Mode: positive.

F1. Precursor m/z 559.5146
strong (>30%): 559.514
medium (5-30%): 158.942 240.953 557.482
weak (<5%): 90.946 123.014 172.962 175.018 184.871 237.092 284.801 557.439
Likely inorganic or metal-containing ion. RT 448 s.

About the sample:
Species named by the depositors: Skin microbe isolates
Mass spectrometer: impact HD
Study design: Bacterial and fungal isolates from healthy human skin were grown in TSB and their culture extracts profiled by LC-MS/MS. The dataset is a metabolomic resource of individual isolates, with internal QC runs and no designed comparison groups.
Extract: SPE HLB, 100% MeOH elution
Setting: human skin isolate
Material: culture extract of skin isolate
Medium: TSB
Dataset: Human Skin Microbiome Isolates
Repository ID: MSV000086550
